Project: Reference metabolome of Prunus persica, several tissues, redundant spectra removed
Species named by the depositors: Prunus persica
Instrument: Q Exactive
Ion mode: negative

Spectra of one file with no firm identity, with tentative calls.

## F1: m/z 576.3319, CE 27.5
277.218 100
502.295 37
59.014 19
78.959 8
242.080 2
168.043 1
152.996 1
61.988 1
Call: C28H51NO9P-; most likely C26H48NO7P as [M+CH3COO]-. No structure assigned. Likely class: Glycerophospholipids.

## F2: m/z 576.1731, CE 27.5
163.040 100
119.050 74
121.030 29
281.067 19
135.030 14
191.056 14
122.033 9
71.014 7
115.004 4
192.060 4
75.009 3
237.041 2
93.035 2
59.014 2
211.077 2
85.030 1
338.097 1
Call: Fragments with one fitting formula: 71.014 C3H3O2-.

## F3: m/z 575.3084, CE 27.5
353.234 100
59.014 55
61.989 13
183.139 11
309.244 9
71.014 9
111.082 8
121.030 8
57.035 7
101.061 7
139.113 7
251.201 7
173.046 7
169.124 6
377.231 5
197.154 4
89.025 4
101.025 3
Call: Fragments with one fitting formula: 169.124 C10H17O2-, 139.113 C9H15O-, 111.082 C7H11O-, 101.061 C5H9O2-, 71.014 C3H3O2-, 59.014 C2H3O2-, 57.035 C3H5O-. Formula candidates: C29H43N4O8-, score 0.26.

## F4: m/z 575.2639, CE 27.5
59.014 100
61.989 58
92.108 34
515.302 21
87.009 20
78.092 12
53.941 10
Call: Fragments with one fitting formula: 87.009 C3H3O3-, 59.014 C2H3O2-.

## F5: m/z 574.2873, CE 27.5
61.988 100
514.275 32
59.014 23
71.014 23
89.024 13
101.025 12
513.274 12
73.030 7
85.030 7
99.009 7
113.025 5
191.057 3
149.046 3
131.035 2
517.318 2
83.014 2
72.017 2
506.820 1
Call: Best ion formula, uncertain: C27H44NO12-.

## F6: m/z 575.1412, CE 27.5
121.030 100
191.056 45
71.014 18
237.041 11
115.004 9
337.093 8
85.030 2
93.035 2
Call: Fragments with one fitting formula: 115.004 C4H3O4-, 71.014 C3H3O2-. Formula candidates: C27H27O14-, score 0.90. Top candidate: [M-H]- of C27H28O14.

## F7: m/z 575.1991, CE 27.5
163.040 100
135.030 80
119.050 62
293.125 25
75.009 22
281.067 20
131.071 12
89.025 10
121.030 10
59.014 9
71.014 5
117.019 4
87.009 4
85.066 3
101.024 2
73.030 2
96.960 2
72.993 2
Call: Best ion formula, uncertain: C25H35O15-.

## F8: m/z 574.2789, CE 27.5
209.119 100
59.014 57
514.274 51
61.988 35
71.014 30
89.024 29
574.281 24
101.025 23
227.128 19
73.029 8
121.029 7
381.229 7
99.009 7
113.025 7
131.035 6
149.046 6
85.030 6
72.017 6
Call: Fragments with one fitting formula: 113.025 C5H5O3-, 101.025 C4H5O3-, 99.009 C4H3O3-, 89.024 C3H5O3-, 85.030 C4H5O2-, 73.029 C3H5O2-, 71.014 C3H3O2-, 59.014 C2H3O2-. Often a marker: 89.024 (lactate); isomers are possible. Formula candidates: C34H40NO7-, score 0.13.

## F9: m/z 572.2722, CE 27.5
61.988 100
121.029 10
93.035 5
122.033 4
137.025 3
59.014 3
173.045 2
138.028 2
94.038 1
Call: Fragments with one fitting formula: 93.035 C6H5O-.

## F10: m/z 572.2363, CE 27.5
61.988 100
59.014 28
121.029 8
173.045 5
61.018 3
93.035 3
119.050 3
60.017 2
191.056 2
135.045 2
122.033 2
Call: Fragments with one fitting formula: 59.014 C2H3O2-. Formula candidates: C26H38NO13-, score 0.46.

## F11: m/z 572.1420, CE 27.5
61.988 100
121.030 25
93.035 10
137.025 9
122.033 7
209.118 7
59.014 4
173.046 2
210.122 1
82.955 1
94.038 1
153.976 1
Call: Fragments with one fitting formula: 93.035 C6H5O-. Formula candidates: C17H35NO16PS-, score 0.11.

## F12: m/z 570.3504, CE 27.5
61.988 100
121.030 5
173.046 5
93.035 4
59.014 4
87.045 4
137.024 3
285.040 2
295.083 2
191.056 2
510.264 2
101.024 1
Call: Fragments with one fitting formula: 173.046 C7H9O5-. Formula candidates: C26H52NO12-, score 0.33.

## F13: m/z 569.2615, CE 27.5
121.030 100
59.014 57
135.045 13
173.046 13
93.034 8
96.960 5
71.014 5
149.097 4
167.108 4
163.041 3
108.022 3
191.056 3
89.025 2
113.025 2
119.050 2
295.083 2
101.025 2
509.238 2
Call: Fragments with one fitting formula: 173.046 C7H9O5-, 93.034 C6H5O-, 59.014 C2H3O2-. Formula candidates: C28H41O12-, score 0.49; C29H37N4O8-, score 0.11.

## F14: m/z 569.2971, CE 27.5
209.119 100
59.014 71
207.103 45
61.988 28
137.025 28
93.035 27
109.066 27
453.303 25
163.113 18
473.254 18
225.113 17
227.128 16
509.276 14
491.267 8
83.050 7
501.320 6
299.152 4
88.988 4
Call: Mass differences fit C2H4O2 to 509.276. Fragments with one fitting formula: 163.113 C11H15O-, 109.066 C7H9O-, 93.035 C6H5O-, 83.050 C5H7O-, 59.014 C2H3O2-. Often a marker: 93.035 (phenolate); isomers are possible. Formula candidates: C30H41N4O7-, score 0.09.

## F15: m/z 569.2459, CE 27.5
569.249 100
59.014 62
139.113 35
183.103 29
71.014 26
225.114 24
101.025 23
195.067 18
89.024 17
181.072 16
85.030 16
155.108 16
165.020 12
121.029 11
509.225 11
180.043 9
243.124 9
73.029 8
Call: Mass differences fit C2H4O2 to 509.225. Fragments with one fitting formula: 155.108 C9H15O2-, 139.113 C9H15O-, 101.025 C4H5O3-, 89.024 C3H5O3-, 85.030 C4H5O2-, 73.029 C3H5O2-, 71.014 C3H3O2-, 59.014 C2H3O2-. Often a marker: 89.024 (lactate); isomers are possible. Formula candidates: C24H41O15-, score 0.81; C25H37N4O11-, score 0.11.

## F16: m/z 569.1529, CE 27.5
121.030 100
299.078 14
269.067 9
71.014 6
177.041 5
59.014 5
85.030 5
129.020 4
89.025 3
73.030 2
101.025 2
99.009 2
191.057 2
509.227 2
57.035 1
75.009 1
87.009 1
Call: Fragments with one fitting formula: 71.014 C3H3O2-, 59.014 C2H3O2-. Formula candidates: C25H29O15-, score 0.47.

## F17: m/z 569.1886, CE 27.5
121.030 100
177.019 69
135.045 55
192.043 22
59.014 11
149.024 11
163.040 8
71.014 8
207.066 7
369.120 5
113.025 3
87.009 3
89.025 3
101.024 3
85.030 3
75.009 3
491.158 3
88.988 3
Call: Best ion formula, uncertain: C26H33O14-.

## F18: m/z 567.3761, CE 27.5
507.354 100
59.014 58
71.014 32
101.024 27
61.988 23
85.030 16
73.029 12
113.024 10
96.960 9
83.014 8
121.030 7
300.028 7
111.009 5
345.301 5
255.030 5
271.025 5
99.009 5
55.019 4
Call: Best ion formula, uncertain: C28H55O11-.

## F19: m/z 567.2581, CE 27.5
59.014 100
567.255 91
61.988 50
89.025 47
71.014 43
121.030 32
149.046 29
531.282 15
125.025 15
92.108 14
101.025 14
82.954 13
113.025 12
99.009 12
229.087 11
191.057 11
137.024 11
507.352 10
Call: Mass differences fit HCl to 531.282. Fragments with one fitting formula: 125.025 C6H5O3-, 113.025 C5H5O3-, 101.025 C4H5O3-, 99.009 C4H3O3-, 89.025 C3H5O3-, 71.014 C3H3O2-, 59.014 C2H3O2-. Often a marker: 89.025 (lactate); isomers are possible.

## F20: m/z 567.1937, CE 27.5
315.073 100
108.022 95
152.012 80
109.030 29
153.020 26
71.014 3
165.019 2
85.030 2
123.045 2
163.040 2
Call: Fragments with one fitting formula: 109.030 C6H5O2-. Formula candidates: C23H35O16-, score 0.70.

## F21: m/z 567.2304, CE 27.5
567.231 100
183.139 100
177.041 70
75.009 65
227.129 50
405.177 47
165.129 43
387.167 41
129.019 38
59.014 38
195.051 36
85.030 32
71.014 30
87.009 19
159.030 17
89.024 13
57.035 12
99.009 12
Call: Mass differences fit C6H12O6 to 387.167. Fragments with one fitting formula: 165.129 C11H17O-, 129.019 C5H5O4-, 89.024 C3H5O3-, 87.009 C3H3O3-, 85.030 C4H5O2-, 75.009 C2H3O3-, 71.014 C3H3O2-, 59.014 C2H3O2-. Formula candidates: C24H39O15-, score 0.79; C25H35N4O11-, score 0.11.

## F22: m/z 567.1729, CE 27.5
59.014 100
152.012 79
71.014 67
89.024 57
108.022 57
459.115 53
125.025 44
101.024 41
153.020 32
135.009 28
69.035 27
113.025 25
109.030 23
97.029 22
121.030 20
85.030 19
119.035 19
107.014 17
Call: Fragments with one fitting formula: 125.025 C6H5O3-, 113.025 C5H5O3-, 109.030 C6H5O2-, 101.024 C4H5O3-, 89.024 C3H5O3-, 71.014 C3H3O2-, 69.035 C4H5O-, 59.014 C2H3O2-. Often a marker: 113.025 (hexuronic acid or hexose fragment), 89.024 (lactate); isomers are possible. Formula candidates: C26H31O14-, score 0.74. Top candidate: [M-H]- of C26H32O14.

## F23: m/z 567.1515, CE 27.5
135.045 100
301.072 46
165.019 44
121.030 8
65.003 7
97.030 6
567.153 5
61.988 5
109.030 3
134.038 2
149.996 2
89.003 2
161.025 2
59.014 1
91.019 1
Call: Fragments with one fitting formula: 97.030 C5H5O2-. Formula candidates: C29H27O12-, score 0.66; C30H23N4O8-, score 0.21. Top candidate: [M-H]- of C29H28O12.

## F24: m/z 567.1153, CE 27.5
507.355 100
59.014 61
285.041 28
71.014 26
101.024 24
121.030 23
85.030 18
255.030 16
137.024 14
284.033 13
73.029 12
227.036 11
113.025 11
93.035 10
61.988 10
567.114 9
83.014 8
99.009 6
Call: Fragments with one fitting formula: 113.025 C5H5O3-, 101.024 C4H5O3-, 93.035 C6H5O-, 85.030 C4H5O2-, 83.014 C4H3O2-, 73.029 C3H5O2-, 71.014 C3H3O2-, 59.014 C2H3O2-.

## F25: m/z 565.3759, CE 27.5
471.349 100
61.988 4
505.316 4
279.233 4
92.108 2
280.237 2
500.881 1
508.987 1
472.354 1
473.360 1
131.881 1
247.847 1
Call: Formula candidates: C33H49N4O4-, score 0.08.
